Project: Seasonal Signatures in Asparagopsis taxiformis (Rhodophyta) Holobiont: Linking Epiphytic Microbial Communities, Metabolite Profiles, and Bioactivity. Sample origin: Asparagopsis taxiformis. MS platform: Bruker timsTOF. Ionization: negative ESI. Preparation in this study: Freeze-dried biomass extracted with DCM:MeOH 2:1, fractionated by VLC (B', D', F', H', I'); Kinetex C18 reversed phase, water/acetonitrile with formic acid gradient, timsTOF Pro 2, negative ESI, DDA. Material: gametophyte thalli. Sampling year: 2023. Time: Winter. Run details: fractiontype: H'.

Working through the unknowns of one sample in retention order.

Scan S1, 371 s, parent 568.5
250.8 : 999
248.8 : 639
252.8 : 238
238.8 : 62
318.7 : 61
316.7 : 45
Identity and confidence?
Reads as inorganic or metal-containing ion. A better scan would help confirm this.

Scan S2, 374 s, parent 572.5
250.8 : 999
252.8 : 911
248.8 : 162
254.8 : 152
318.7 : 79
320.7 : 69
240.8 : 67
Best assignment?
Reads as inorganic or metal-containing ion. A better scan would help confirm this.

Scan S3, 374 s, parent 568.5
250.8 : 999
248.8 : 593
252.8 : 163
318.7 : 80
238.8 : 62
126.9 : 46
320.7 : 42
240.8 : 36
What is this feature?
Reads as inorganic or metal-containing ion. A better scan would help confirm this.

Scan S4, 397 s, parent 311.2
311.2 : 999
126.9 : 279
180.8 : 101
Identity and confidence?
Ion formula probably C17H27O3S-. A better scan would help confirm this.

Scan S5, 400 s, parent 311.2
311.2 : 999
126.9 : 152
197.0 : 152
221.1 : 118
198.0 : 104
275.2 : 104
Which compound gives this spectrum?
The ion is C17H27O3S-. A better scan would help confirm this.

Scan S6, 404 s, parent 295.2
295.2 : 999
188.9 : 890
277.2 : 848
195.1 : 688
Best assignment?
The ion is C18H31O3-. A better scan would help confirm this.

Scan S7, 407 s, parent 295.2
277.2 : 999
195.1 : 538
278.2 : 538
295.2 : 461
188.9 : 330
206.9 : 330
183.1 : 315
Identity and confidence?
The ion is C18H31O3-. A better scan would help confirm this.

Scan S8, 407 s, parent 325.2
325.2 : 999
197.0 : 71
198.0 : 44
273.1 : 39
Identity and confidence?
Likely formula C18H30O3S ([M-H]-, ion C18H29O3S-). Likely class: Benzene and substituted derivatives. A better scan would help confirm this.

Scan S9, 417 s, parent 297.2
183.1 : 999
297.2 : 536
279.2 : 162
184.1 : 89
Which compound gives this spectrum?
Likely the lipid FA 18:1;O (C18H34O3, [M-H]-). A better scan would help confirm this.

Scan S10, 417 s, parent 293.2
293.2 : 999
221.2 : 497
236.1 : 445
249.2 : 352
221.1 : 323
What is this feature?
The ion is C18H29O3-. A better scan would help confirm this.

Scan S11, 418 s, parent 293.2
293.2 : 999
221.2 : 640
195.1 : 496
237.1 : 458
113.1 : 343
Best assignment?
The ion is C18H29O3-. A better scan would help confirm this.

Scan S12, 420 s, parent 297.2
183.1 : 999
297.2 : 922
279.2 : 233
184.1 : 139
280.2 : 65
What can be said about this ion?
Likely the lipid FA 18:1;O (C18H34O3, [M-H]-). A better scan would help confirm this.

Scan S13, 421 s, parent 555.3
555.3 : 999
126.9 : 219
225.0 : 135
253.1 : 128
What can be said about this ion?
The ion is C25H47O11S-. A better scan would help confirm this.

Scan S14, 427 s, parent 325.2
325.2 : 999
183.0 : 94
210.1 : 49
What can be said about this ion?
Tentatively 4-dodecan-6-ylbenzenesulfonic acid, CCCCCCC(CCCCC)c1ccc(S(=O)(=O)O)cc1 or a related isomer (C18H30O3S, [M-H]-). Likely class: Benzene and substituted derivatives. A better scan would help confirm this.
Candidates for C18H30O3S [M-H]-, with the chance of each: 4-dodecan-3-ylbenzenesulfonic acid, CCCCCCCCCC(CC)c1ccc(S(=O)(=O)O)cc1 (0.30); 4-dodecan-2-ylbenzenesulfonic acid, CCCCCCCCCCC(C)c1ccc(S(=O)(=O)O)cc1 (0.08); 4-dodecan-6-ylbenzenesulfonic acid, CCCCCCC(CCCCC)c1ccc(S(=O)(=O)O)cc1 (0.03); 4-(4,6,8-trimethylnonan-3-yl)benzenesulfonic acid, CCC(c1ccc(S(=O)(=O)O)cc1)C(C)CC(C)CC(C)C (0.03); other (0.56)

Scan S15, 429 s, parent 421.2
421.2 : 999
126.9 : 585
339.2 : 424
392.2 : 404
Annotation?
Ion formula probably C20H37O7S-. A better scan would help confirm this.

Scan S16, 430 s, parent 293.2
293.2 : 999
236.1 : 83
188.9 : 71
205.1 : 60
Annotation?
The ion is C14H29O4S-. A better scan would help confirm this.

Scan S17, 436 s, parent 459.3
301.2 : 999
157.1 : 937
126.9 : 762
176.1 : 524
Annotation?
The ion is C27H39O6-. A better scan would help confirm this.

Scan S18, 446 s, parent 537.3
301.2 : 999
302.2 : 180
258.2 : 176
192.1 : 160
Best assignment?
Ion formula probably C29H45O9-. A better scan would help confirm this.

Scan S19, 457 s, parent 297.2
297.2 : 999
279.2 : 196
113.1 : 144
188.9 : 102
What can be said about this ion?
The ion is C18H33O3-. A better scan would help confirm this.

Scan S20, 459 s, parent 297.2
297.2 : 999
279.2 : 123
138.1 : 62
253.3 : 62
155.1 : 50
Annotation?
The ion is C18H33O3-. A better scan would help confirm this.
Candidates for C18H34O3 [M-H]-, with the chance of each: 4-Oxooctadecanoic acid, CCCCCCCCCCCCCCC(=O)CCC(=O)O (0.15); 3-oxooctadecanoic acid, CCCCCCCCCCCCCCCC(=O)CC(=O)O (0.06); other (0.79)

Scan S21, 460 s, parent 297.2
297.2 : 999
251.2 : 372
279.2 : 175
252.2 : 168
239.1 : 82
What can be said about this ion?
The ion is C18H33O3-. A better scan would help confirm this.

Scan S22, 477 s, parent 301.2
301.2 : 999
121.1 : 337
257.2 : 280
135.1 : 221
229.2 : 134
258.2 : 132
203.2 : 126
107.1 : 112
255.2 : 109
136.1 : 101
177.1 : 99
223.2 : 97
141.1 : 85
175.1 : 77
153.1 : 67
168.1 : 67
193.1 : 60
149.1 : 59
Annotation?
The ion is C20H29O2-. A better scan would help confirm this.

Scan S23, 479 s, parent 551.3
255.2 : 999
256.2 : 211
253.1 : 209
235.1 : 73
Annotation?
A weak lead: MGMG 16:0, C25H48O9, [M+CH3COO]-. Another ion of the same compound would help confirm this.

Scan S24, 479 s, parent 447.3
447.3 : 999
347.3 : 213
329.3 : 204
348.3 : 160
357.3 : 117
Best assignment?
Ion formula probably C26H39O6-. A better scan would help confirm this.

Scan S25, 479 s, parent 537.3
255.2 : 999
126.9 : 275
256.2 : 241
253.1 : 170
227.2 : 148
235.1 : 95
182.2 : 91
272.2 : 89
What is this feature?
Ion formula probably C26H49O11-. Another ion of the same compound would help confirm this.
